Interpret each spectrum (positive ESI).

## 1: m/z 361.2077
high (above 40% of base peak):
129.1019	136.0752 [C8H10NO+]	121.1002 [C9H13+]
mid (10-40%):
201.1231 [C9H17N2O3+ (C6H12N2O3 lost)]	93.0702 [C7H9+]	84.0813 [C5H10N+]	110.0713 [C5H8N3+]	86.0976	120.0808	130.1079	159.0917 [C10H11N2+]	139.1105	167.1075 [C10H15O2+ (C5H14N4O4 lost)]	186.1226	224.1750 [C12H22N3O+ (C3H7NO5 lost)]
low (below 10%):
141.0995	72.0825	202.1266	139.0840	141.0673	156.1061	158.0952
Ion formula probably C15H29N4O6+. The call may need more than this one scan. Retention 188 s.

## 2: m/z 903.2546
high (above 40% of base peak):
271.0599 [C15H11O5+]
mid (10-40%):
741.2017 [C36H37O17+ (C6H10O5 lost)]	272.0626	433.1121 [C21H21O10+]
low (below 10%):
903.2561 [C42H47O22+ precursor]	287.0551 [C15H11O6+]	742.2046	434.1163	301.0700	273.0641
C42H47O22+; most likely C42H47O22 as [M]+. No structure assigned. Class: Flavonoids. Retention 189 s.
Structure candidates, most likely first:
- O=C(C=Cc1ccc(O)cc1)OCC1OC(Oc2cc3c(OC4OC(CO)C(O)C(O)C4O)cc(=O)cc-3oc2-c2ccc(O)cc2)C(OC2OC(CO)C(O)C(O)C2O)C(O)C1O as [M+H]+: 0.05
- O=C(C=Cc1ccc(O)cc1)OCC1OC(OC2C(Oc3cc4c(OC5OC(CO)C(O)C(O)C5O)cc(O)cc4[o+]c3-c3ccc(O)cc3)OC(CO)C(O)C2O)C(O)C(O)C1O as [M]+: 0.05
- something else: 0.90

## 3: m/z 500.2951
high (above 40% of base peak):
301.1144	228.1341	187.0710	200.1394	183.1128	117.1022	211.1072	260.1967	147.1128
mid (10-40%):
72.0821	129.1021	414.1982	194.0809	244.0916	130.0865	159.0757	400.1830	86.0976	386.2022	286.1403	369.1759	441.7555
By mass alone: 159.0757 C6H11N2O3+, 147.1128 C6H15N2O2+, 130.0865 C6H12NO2+, 117.1022 C5H13N2O+. No confident formula. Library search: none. Retention 190 s.

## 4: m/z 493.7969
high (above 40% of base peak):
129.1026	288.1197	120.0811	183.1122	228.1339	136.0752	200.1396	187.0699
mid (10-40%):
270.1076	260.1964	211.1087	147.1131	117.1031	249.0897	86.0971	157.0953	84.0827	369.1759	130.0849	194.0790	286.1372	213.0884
By mass alone: 117.1031 C5H13N2O+, 86.0971 C5H12N+. Commonly read as 86.0971 (leucine or isoleucine immonium), though other structures fit. No confident formula. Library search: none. Retention 190 s.

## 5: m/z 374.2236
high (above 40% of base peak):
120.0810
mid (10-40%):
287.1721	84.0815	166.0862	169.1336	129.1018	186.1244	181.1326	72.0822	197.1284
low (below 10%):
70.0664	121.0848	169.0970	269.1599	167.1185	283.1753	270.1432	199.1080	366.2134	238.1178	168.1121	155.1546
By mass alone: 169.1336 C9H17N2O+, 167.1185 C9H15N2O+, 155.1546 C9H19N2+, 84.0815 C5H10N+. Commonly read as 84.0815 (lysine or pipecolate immonium), though other structures fit. No confident formula. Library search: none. Retention 191 s.

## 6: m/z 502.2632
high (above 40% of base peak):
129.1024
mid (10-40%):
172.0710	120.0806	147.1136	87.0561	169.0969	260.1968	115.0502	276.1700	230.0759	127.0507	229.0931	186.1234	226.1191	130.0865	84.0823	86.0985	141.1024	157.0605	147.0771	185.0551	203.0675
By mass alone: 172.0710 C6H10N3O3+, 157.0605 C6H9N2O3+, 141.1024 C7H13N2O+, 130.0865 C6H12NO2+, 115.0502 C4H7N2O2+, 87.0561 C3H7N2O+. No confident formula. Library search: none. Retention 192 s.

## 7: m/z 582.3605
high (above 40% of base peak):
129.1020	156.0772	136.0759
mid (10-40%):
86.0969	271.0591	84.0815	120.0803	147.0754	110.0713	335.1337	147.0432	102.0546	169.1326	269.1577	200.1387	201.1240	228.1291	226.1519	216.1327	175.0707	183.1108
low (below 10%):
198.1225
By mass alone: 136.0759 C8H10NO+, 102.0546 C4H8NO2+, 86.0969 C5H12N+, 84.0815 C5H10N+. Commonly read as 136.0759 (tyrosine immonium), 86.0969 (leucine or isoleucine immonium), 84.0815 (lysine or pipecolate immonium), though other structures fit. No confident formula. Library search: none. Retention 192 s.

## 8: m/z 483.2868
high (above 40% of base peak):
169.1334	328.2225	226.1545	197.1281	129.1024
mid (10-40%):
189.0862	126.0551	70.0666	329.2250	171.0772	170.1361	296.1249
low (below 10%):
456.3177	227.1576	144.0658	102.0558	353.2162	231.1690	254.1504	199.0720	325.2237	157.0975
By mass alone: 144.0658 C6H10NO3+, 126.0551 C6H8NO2+, 102.0558 C4H8NO2+. No confident formula. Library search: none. Retention 193 s.

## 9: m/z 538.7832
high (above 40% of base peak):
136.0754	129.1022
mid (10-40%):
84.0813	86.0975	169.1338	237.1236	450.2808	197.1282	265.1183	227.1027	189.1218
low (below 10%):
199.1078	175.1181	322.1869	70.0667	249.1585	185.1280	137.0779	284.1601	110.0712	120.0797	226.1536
By mass alone: 169.1338 C9H17N2O+, 110.0712 C5H8N3+, 84.0813 C5H10N+. Commonly read as 84.0813 (lysine or pipecolate immonium), though other structures fit. No confident formula. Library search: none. Retention 194 s.

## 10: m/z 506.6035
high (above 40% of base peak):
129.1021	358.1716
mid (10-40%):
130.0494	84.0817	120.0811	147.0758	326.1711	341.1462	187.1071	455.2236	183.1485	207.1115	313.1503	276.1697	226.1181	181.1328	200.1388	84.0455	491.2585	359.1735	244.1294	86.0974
By mass alone: 147.0758 C5H11N2O3+, 130.0494 C5H8NO3+. No confident formula. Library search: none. Retention 194 s.

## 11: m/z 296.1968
high (above 40% of base peak):
120.0808	129.1022
mid (10-40%):
103.0551 [C8H7+ (C7H19N3O3 lost)]	84.0819
low (below 10%):
121.0838	200.1400 [C9H18N3O2+ (C6H8O lost)]	86.0983	130.1044	270.1825	224.1752	91.0550	183.1130	93.0704
Ion formula probably C15H26N3O3+. Another ion of the same compound would help confirm this. Retention 196 s.

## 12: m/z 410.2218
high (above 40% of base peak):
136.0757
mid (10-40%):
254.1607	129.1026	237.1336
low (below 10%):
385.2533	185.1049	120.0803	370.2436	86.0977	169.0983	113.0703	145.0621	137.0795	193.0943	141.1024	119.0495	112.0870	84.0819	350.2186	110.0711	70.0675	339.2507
By mass alone: 141.1024 C7H13N2O+, 136.0757 C8H10NO+, 113.0703 C5H9N2O+. Commonly read as 136.0757 (tyrosine immonium), though other structures fit. No confident formula. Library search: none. Retention 197 s.

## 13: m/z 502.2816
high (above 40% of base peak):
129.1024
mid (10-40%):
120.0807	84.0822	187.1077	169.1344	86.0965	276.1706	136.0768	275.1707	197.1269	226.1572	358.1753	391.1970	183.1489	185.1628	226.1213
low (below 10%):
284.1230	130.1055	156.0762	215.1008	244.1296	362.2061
By mass alone: 169.1344 C9H17N2O+, 156.0762 C6H10N3O2+, 86.0965 C5H12N+. Commonly read as 86.0965 (leucine or isoleucine immonium), though other structures fit. No confident formula. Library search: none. Retention 197 s.

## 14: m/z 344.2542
high (above 40% of base peak):
185.1646 [C10H21N2O+ (C7H13NO3 lost)]	86.0977
mid (10-40%):
72.0817 [C4H10N+]	231.1709 [C11H23N2O3+ (C6H11NO lost)]	132.1024 [C6H14NO2+]
low (below 10%):
213.1615	186.1681	87.1005	120.0815	110.0711
C17H34N3O4+; most likely C17H33N3O4 as [M+H]+. No structure assigned. Class: Polypeptides. This scan alone may not settle the call. Retention 198 s.

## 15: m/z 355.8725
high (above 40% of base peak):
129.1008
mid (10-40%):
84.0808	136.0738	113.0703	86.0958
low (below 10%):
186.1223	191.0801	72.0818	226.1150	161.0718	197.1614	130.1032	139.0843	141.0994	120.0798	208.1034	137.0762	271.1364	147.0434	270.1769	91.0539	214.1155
By mass alone: 113.0703 C5H9N2O+, 86.0958 C5H12N+, 84.0808 C5H10N+. Commonly read as 84.0808 (lysine or pipecolate immonium), though other structures fit. No confident formula. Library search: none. Retention 199 s.

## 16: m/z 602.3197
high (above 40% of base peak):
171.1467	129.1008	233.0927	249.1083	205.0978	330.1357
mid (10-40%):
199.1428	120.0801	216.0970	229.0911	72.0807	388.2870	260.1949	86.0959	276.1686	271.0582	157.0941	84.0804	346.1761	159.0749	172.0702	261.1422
By mass alone: 86.0959 C5H12N+, 84.0804 C5H10N+, 72.0807 C4H10N+. Commonly read as 86.0959 (leucine or isoleucine immonium), 84.0804 (lysine or pipecolate immonium), though other structures fit. No confident formula. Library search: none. Retention 200 s.

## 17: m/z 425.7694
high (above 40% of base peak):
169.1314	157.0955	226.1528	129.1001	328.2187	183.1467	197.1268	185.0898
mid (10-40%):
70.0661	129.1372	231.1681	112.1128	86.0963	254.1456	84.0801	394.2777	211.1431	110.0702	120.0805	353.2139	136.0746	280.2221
By mass alone: 112.1128 C7H14N+, 86.0963 C5H12N+, 84.0801 C5H10N+. Commonly read as 86.0963 (leucine or isoleucine immonium), 84.0801 (lysine or pipecolate immonium), though other structures fit. No confident formula. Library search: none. Retention 200 s.

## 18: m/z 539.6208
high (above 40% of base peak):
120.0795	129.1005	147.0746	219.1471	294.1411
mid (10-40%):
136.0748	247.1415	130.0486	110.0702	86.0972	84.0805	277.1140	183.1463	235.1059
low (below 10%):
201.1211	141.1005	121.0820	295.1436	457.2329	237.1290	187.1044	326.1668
By mass alone: 86.0972 C5H12N+, 84.0805 C5H10N+. Commonly read as 86.0972 (leucine or isoleucine immonium), though other structures fit. No confident formula. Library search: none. Retention 200 s.

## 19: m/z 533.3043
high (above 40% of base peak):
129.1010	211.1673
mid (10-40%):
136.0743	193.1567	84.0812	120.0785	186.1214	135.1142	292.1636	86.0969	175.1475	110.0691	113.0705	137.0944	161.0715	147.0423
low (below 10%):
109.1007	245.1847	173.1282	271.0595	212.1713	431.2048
By mass alone: 113.0705 C5H9N2O+, 109.1007 C8H13+, 86.0969 C5H12N+, 84.0812 C5H10N+. Commonly read as 84.0812 (lysine or pipecolate immonium), though other structures fit. No confident formula. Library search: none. Retention 200 s.

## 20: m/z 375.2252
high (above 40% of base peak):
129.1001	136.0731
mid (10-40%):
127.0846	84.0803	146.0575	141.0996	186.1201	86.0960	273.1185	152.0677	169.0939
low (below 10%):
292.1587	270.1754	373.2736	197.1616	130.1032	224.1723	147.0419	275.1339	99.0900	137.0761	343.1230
By mass alone: 86.0960 C5H12N+, 84.0803 C5H10N+. Commonly read as 86.0960 (leucine or isoleucine immonium), 84.0803 (lysine or pipecolate immonium), though other structures fit. No confident formula. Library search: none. Retention 201 s.

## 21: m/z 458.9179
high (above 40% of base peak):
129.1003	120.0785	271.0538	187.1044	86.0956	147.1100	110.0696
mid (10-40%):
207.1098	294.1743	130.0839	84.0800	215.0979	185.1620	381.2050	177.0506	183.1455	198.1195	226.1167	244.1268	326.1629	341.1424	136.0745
By mass alone: 86.0956 C5H12N+, 84.0800 C5H10N+. Commonly read as 86.0956 (leucine or isoleucine immonium), 84.0800 (lysine or pipecolate immonium), though other structures fit. No confident formula. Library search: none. Retention 201 s.

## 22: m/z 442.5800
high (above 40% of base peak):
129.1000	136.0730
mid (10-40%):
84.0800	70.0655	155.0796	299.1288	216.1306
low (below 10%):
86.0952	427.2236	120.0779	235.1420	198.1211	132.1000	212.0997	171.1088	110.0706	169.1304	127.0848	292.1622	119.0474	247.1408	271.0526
By mass alone: 110.0706 C5H8N3+, 84.0800 C5H10N+, 70.0655 C4H8N+. Commonly read as 84.0800 (lysine or pipecolate immonium), though other structures fit. No confident formula. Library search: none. Retention 202 s.

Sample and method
Sample origin: Solanum tuberosum
Instrument: maXis
Study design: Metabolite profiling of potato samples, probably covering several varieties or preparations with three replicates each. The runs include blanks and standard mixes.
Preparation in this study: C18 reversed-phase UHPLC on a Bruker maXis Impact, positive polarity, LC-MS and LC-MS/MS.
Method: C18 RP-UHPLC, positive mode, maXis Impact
Title: Food potato 2018
